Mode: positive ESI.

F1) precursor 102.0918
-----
	102.0918 , 121 C5H12NO+ (precursor)
	84.0893 , 70
	84.0813 , 30
	74.0971 , 420 C4H12N+ (loss of CO)
	72.0815 , 59 C4H10N+ (loss of CH2O)
	61.0292 , 371
	60.0815 , 54 C3H10N+ (loss of C2H2O)
	60.0534 , 72
	60.0452 , 193 C2H6NO+ (loss of C3H6)
	59.0500 , 999 C3H7O+ (loss of C2H5N)
	58.0659 , 149 C3H8N+ (loss of C2H4O)
	53.0030 , 171
-----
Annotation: Ion formula probably C5H12NO+. tR 10.6 min.

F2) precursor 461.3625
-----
	167.0339 , 48 C8H7O4+
	149.0233 , 844 C8H5O3+
	141.1638 , 68 C10H21+
	99.1172 , 120 C7H15+
	92.0231 , 53
	85.1018 , 999 C6H13+
	71.0863 , 799 C5H11+
	57.0707 , 616 C4H9+
-----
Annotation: Tentatively CC(C)CCCCCCCCOC(=O)c1ccccc1C(=O)OCCCCCCCC(C)C or a related isomer (C29H48O4, [M+H]+). Likely class: Benzene and substituted derivatives. tR 10.6 min.
Ranked candidates for C29H48O4 [M+H]+: CC(C)CCCCCCCCOC(=O)c1ccccc1C(=O)OCCCCCCCC(C)C (0.16); 1-O-decyl 2-O-undecyl benzene-1,2-dicarboxylate, CCCCCCCCCCCOC(=O)c1ccccc1C(=O)OCCCCCCCCCC (0.08); CC(C)CCCCCCCCCCOC(=O)c1ccccc1C(=O)OCCCCCC(C)C (0.05); 1-O-decyl 2-O-(9-methyldecyl) benzene-1,2-dicarboxylate, CCCCCCCCCCOC(=O)c1ccccc1C(=O)OCCCCCCCCC(C)C (0.04); 2-O-(8-methylnonyl) 1-O-undecyl benzene-1,2-dicarboxylate, CCCCCCCCCCCOC(=O)c1ccccc1C(=O)OCCCCCCCC(C)C (0.03); other (0.64)

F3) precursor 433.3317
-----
	415.2545 , 93
	289.3398 , 53
	279.3188 , 55
	238.9996 , 316
	217.0173 , 115
	203.2230 , 50
	166.0954 , 50
	150.1283 , 44
	149.0233 , 999 C8H5O3+
	133.0858 , 122
	128.1516 , 62
	119.0860 , 117 C9H11+
	92.0232 , 169
	89.0603 , 362
	85.1017 , 785 C6H13+
	71.0863 , 988 C5H11+
	57.0708 , 465 C4H9+
-----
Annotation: Likely formula C27H44O4 ([M+H]+, ion C27H45O4+). Likely class: Benzene and substituted derivatives. tR 10.5 min.
Ranked candidates for C27H44O4 [M+H]+: CC(C)CCCCCCCOC(=O)c1ccccc1C(=O)OCCCCCCC(C)C (0.14); 2-O-decyl 1-O-nonyl benzene-1,2-dicarboxylate, CCCCCCCCCCOC(=O)c1ccccc1C(=O)OCCCCCCCCC (0.09); other (0.77)

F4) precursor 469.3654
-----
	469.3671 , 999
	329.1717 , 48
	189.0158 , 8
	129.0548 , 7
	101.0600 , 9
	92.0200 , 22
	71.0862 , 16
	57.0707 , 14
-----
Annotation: Ion formula probably C29H50NaO3+. A better scan would help confirm this. tR 10.5 min.

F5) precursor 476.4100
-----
	459.2800 , 110
	432.3556 , 140
	431.3521 , 999 C28H47O3+ (loss of C2H7N)
	207.1015 , 71 C12H15O3+
	203.1067 , 48 C13H15O2+
	193.0862 , 75 C11H13O3+
	179.0703 , 44 C10H11O3+
	167.0701 , 604 C9H11O3+
	165.0913 , 54 C10H13O2+
	165.0546 , 70 C9H9O3+
	151.0751 , 121 C9H11O2+
	137.0598 , 43 C8H9O2+
	133.0860 , 94
	95.0860 , 49 C7H11+
	92.0211 , 58
	89.0603 , 264
	85.1016 , 94 C6H13+
	71.0862 , 108 C5H11+
	69.0706 , 51 C5H9+
	57.0707 , 129 C4H9+
-----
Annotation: Ion formula probably C30H54NO3+. This spectrum alone may not be enough to confirm it. tR 10.6 min.

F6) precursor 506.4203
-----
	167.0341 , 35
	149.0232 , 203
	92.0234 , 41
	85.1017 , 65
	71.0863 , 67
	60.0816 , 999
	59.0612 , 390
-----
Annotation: Fragments with one fitting formula: 85.1017 C6H13+, 71.0863 C5H11+. No formula scored well. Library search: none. tR 10.7 min.

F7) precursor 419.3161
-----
	363.1404 , 38
	332.0458 , 36
	235.8776 , 38
	231.1806 , 35
	149.0231 , 971 C8H5O3+
	127.1483 , 52 C9H19+
	95.0857 , 57 C7H11+
	85.1017 , 576 C6H13+
	83.0860 , 63 C6H11+
	71.0862 , 999 C5H11+
	57.0707 , 295 C4H9+
-----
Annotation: Likely formula C26H42O4 ([M+H]+, ion C26H43O4+). Likely class: Benzene and substituted derivatives. tR 10.5 min.
Ranked candidates for C26H42O4 [M+H]+: Diisononyl phthalate, CC(C)CCCCCCOC(=O)c1ccccc1C(=O)OCCCCCCC(C)C (0.30); Bis(3,5,5-trimethylhexyl) phthalate, CC(CCOC(=O)c1ccccc1C(=O)OCCC(C)CC(C)(C)C)CC(C)(C)C (0.05); bis(2,4-dimethylheptyl) benzene-1,2-dicarboxylate, CCCC(C)CC(C)COC(=O)c1ccccc1C(=O)OCC(C)CC(C)CCC (0.03); other (0.62)

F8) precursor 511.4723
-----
	471.3365 , 123
	470.3315 , 916
	469.3280 , 999
	469.2654 , 53
	465.3763 , 32
	329.2690 , 95 C19H37O4+ (loss of C13H26)
	329.1712 , 104
	311.2580 , 140
	189.0158 , 36
	147.0651 , 105 C6H11O4+
	133.0863 , 32
	129.0545 , 286 C6H9O3+
	111.0443 , 297 C6H7O2+
	110.0604 , 91
	101.0601 , 230 C5H9O2+
	99.1173 , 35
	89.0601 , 55
	85.1016 , 398 C6H13+
	85.0286 , 36
	73.0289 , 94 C3H5O2+
	71.0862 , 619 C5H11+
	57.0707 , 421 C4H9+
	55.0550 , 51 C4H7+
-----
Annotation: Composition C32H63O4+; not identified further. tR 10.7 min.

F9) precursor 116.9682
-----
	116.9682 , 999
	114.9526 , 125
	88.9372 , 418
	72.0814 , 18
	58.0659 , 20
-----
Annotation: Likely inorganic or metal-containing ion. tR 10.7 min.

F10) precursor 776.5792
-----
	776.5848 , 112 C42H83NO9P+ (precursor)
	184.0733 , 999 C5H15NO4P+
	124.9998 , 95 C2H6O4P+
	86.0970 , 187 C5H12N+
	60.0815 , 30
-----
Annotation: Likely formula C42H82NO9P ([M+H]+, ion C42H83NO9P+). Likely class: Glycerophospholipids. tR 10.7 min.

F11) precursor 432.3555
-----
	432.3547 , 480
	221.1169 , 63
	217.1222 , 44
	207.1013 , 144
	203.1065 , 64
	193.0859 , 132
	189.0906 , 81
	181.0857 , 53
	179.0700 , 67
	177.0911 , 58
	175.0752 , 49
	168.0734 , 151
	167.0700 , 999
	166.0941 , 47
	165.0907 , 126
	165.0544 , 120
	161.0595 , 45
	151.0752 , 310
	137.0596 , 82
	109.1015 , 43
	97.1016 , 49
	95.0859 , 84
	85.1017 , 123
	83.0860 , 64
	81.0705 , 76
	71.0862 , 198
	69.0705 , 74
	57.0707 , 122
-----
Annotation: Ion formula probably C28H47O3+. What was isolated is the M+1 isotope of that ion. tR 10.6 min.

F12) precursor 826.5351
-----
	826.5302 , 495 C46H78NNaO8P+ (precursor)
	808.5820 , 32
	767.4587 , 148
	643.4686 , 271 C34H69NaO7P+ (loss of C12H9NO)
	185.0767 , 34
	184.0732 , 999
	146.9816 , 557 C2H5NaO4P+
	125.0000 , 73
	104.1072 , 48 C5H14NO+
	93.0704 , 66 C7H9+
	92.0201 , 33
	91.0547 , 62 C7H7+
	86.0970 , 546 C5H12N+
	81.0704 , 54 C6H9+
	79.0549 , 67 C6H7+
	71.0736 , 67
	67.0550 , 56 C5H7+
-----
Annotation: Ion formula probably C46H78NNaO8P+. Likely class: Glycerophospholipids. tR 10.7 min.

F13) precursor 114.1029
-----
	114.1028 , 623 C5H12N3+ (precursor)
	96.0812 , 225
	88.9373 , 103
	72.0814 , 42 C4H10N+ (loss of CH2N2)
	72.0451 , 70
	71.0611 , 999 C3H7N2+ (loss of C2H5N)
	70.0659 , 62 C4H8N+ (loss of CH4N2)
	58.0659 , 222 C3H8N+ (loss of C2H4N2)
	57.0705 , 36
	56.0504 , 104 C3H6N+ (loss of C2H6N2)
	55.0187 , 80
-----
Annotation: Likely formula C5H11N3 ([M+H]+, ion C5H12N3+). tR 10.6 min.

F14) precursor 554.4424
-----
	554.4413 , 999 C32H60NO6+ (precursor)
	535.6013 , 71
	453.3857 , 51
	341.3239 , 59
	340.3208 , 966
	284.2675 , 44
	283.2631 , 583 C18H35O2+
	123.1170 , 351 C9H15+
	115.0393 , 109 C5H7O3+
	109.1015 , 40 C8H13+
	102.0918 , 488 C5H12NO+
	99.0446 , 59 C5H7O2+
	95.0861 , 68 C7H11+
	84.0813 , 105 C5H10N+
	83.0861 , 38
	81.0705 , 195 C6H9+
	71.0863 , 44 C5H11+
	69.0705 , 37
	67.0549 , 54 C5H7+
	62.0607 , 49 C2H8NO+
	57.0707 , 57 C4H9+
-----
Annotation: Composition C32H60NO6+; not identified further. tR 10.6 min.

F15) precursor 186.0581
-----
	186.0580 , 999 C8H12NO2S+ (precursor)
	168.0473 , 41 C8H10NOS+ (loss of H2O)
	130.1590 , 24
	126.0912 , 6 C7H12NO+ (loss of COS)
	124.9997 , 21
	106.0654 , 143 C7H8N+ (loss of CH4O2S)
	102.9704 , 6
	93.0577 , 40 C6H7N+•
	88.0221 , 21 C3H6NS+ (loss of C5H6O2)
	84.9603 , 43
	83.0861 , 5
	74.0969 , 6
-----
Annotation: Ion formula probably C8H12NO2S+. tR 10.7 min.

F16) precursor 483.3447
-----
	483.3450 , 999 C29H48NaO4+ (precursor)
	297.2419 , 36 C16H34NaO3+ (loss of C13H14O)
	220.1427 , 22
	147.0652 , 40 C6H11O4+
	129.0546 , 48 C6H9O3+
	111.0443 , 110 C6H7O2+
	101.0602 , 130 C5H9O2+
	89.0603 , 23
	85.1017 , 140 C6H13+
	83.0493 , 26 C5H7O+
	80.9484 , 18
	73.0290 , 21 C3H5O2+
	71.0863 , 213 C5H11+
	57.0706 , 213 C4H9+
	55.8909 , 18
	50.9590 , 18
-----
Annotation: Likely formula C29H48O4 ([M+Na]+, ion C29H48NaO4+). Another ion of the same compound would help confirm this. tR 10.6 min.

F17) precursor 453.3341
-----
	453.3337 , 777 C28H46NaO3+ (precursor)
	413.2659 , 189
	188.0399 , 38
	187.0365 , 999 C9H8NaO3+
	89.0601 , 43
-----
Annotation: Likely formula C28H46O3 ([M+Na]+, ion C28H46NaO3+). Another ion of the same compound would help confirm this. tR 10.6 min.

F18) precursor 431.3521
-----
	431.3513 , 942 C28H47O3+ (precursor)
	413.3396 , 45
	237.0826 , 63
	221.1169 , 69
	207.1015 , 139 C12H15O3+
	203.1067 , 73 C13H15O2+
	195.0364 , 70
	193.0860 , 109 C11H13O3+
	189.0910 , 94 C12H13O2+
	181.0863 , 48 C10H13O3+
	179.0705 , 62 C10H11O3+
	177.0911 , 77 C11H13O2+
	175.0750 , 55 C11H11O2+
	167.0702 , 999 C9H11O3+
	166.0945 , 53
	165.0910 , 193 C10H13O2+
	165.0545 , 121 C9H9O3+
	151.0753 , 295 C9H11O2+
	137.0598 , 86 C8H9O2+
	116.9683 , 80
	97.1019 , 52 C7H13+
	95.0860 , 80 C7H11+
	85.1018 , 100 C6H13+
	83.0861 , 73 C6H11+
	81.0706 , 72 C6H9+
	71.0863 , 176 C5H11+
	69.0706 , 80 C5H9+
	57.0707 , 160 C4H9+
-----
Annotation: Likely formula C28H46O3 ([M+H]+, ion C28H47O3+). tR 10.7 min.
Ranked candidates for C28H46O3 [M+H]+: CC(=CCC1=C(O)C(C)=C(C)C(=O)C1=O)CCCC(C)CCCC(C)CCCC(C)C (0.25); CC1=C(C)C2=C(CCC(C)(CCCC(C)CCCC(C)CCCC(C)C)O2)C(=O)C1=O (0.19); 2-hexadecyl-2,7,8-trimethyl-3,4-dihydrochromene-5,6-dione, CCCCCCCCCCCCCCCCC1(C)CCC2=C(O1)C(C)=C(C)C(=O)C2=O (0.03); other (0.53)

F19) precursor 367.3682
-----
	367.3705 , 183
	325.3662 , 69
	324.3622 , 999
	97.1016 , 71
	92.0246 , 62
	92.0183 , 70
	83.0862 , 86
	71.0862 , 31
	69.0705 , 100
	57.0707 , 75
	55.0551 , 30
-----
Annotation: Likely formula C23H46N2O ([M+H]+, ion C23H47N2O+). tR 10.5 min.

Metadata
Organism or sample type: Homo sapiens
MS platform: Q-Exactive MS
Study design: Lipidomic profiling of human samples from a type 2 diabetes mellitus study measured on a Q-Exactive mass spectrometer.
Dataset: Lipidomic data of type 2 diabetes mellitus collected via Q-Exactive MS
Keywords: metabolomics
